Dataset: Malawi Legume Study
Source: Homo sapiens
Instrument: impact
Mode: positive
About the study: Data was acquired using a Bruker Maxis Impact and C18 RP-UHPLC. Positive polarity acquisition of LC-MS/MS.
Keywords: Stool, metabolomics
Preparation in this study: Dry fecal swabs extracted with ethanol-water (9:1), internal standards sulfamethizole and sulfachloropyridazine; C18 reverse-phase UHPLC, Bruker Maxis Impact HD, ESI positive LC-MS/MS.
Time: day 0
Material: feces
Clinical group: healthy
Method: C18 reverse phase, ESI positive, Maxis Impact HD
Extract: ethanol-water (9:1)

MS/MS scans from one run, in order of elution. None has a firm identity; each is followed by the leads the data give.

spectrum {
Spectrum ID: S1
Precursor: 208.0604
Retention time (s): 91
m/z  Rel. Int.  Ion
84.956  62
95.053  65
105.034  106  C7H5O+
111.113  88
120.995  91
131.998  68
135.116  50
144.037  59
148.090  56
149.064  88
162.056  1000  C9H8NO2+ (CH2O2 lost)
167.009  74
170.999  74
178.035  68
184.047  82
184.970  76
188.887  94
190.049  532  C10H8NO3+ (H2O lost)
191.057  106
203.975  82
204.919  68
208.059  156  precursor
}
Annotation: Ion C10H10NO4+, likely [M+H]+ of C10H9NO4; structure open. Estimated probability 0.81.

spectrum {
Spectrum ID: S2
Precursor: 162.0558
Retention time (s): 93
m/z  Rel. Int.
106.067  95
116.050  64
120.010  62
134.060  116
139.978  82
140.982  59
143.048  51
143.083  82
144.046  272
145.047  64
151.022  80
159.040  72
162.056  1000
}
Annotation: Ion formula C9H8NO2+; adduct and structure open. May be an in-source fragment.

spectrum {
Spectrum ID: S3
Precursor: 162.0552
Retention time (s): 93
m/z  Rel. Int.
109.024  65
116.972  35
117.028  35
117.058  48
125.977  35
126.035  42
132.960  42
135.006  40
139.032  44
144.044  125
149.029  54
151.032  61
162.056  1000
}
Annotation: Ion formula C9H8NO2+; adduct and structure open. May be an in-source fragment.

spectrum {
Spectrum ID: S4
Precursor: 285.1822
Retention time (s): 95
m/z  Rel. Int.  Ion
93.068  39
111.079  51  C7H11O+
134.060  61  C8H8NO+
137.060  47  C8H9O2+
142.122  1000  C8H16NO+
149.073  47
162.056  98
167.096  39
172.122  44
188.040  51
205.193  58
220.028  65
234.153  68
236.043  53
246.912  39
264.025  58
265.249  42
273.161  51
281.015  61
282.022  67
283.143  104
285.183  260  precursor
}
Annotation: Ion C14H25N2O4+, likely [M+H]+ of C14H24N2O4; structure open. A better scan would help confirm this. Estimated probability 0.75.

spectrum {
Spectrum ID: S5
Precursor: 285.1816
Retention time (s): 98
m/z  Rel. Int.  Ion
83.087  34
115.078  38
116.067  47
133.086  36
142.123  1000  C8H16NO+
143.119  112
151.115  32
154.129  37
159.009  37
177.164  32
198.980  36
199.019  32
220.030  54
229.220  42
236.020  58
238.041  53
242.141  32
252.964  34
256.053  84
276.012  45
282.035  116
285.182  497  precursor
}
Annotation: Ion formula probably C14H25N2O4+. Estimated probability 0.55.
Ranked candidates for C14H24N2O4 [M+H]+: N-acetyl-N-[6-(diacetylamino)hexyl]acetamide, CC(=O)N(CCCCCCN(C(C)=O)C(C)=O)C(C)=O: 0.14; something else: 0.86

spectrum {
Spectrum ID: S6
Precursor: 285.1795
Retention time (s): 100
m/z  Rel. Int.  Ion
81.067  83
86.061  186  C4H8NO+
94.048  96
98.054  73
100.078  111
105.046  68  C6H5N2+
107.086  60  C8H11+
115.965  65
129.133  76
137.106  58
141.871  60
142.093  131
142.123  1000  C8H16NO+
143.127  144
148.041  71
181.094  58
194.920  63
210.132  71
238.014  76
269.086  65
282.026  159
285.183  501  precursor
}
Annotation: Ion C14H25N2O4+, likely [M+H]+ of C14H24N2O4; structure open. A better scan would help confirm this. Estimated probability 0.88.

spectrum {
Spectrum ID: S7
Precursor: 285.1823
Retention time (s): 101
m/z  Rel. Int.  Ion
83.034  40
83.083  43
86.055  88
101.079  49
116.070  100  C5H10NO2+
124.116  37
141.098  46
142.098  40
142.123  1000  C8H16NO+
143.128  111
214.097  43
226.985  42
245.073  48
246.929  42
252.170  35
256.048  43
258.921  37
261.043  37
262.829  43
276.132  48
282.029  48
285.180  292  precursor
}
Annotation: Ion C14H25N2O4+, likely [M+H]+ of C14H24N2O4; structure open. A better scan would help confirm this. Estimated probability 0.77.

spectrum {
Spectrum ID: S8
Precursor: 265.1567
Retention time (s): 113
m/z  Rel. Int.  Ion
116.066  96
118.078  146
120.081  415  C8H10N+
121.089  63
140.999  74
145.028  87  C9H5O2+
146.030  56
166.088  547
175.121  74
177.055  724  C10H9O3+ (C4H12N2 lost)
184.025  74
192.094  65
192.955  61
197.055  65
199.976  63
219.148  103  C13H19N2O+ (CH2O2 lost)
226.113  65
229.180  61
234.864  58
246.024  67
263.145  110
265.153  1000
}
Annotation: Tentatively Feruloylputrescine, COc1cc(C=CC(=O)NCCCCN)ccc1O or a related isomer (C14H20N2O3, [M+H]+). A better scan would help confirm this. Estimated probability 0.63.
Ranked candidates for C14H20N2O3 [M+H]+: Feruloylputrescine, COc1cc(C=CC(=O)NCCCCN)ccc1O: 0.36; COc1ccc(C=CC(=O)NCCCCN)cc1O: 0.09; something else: 0.55
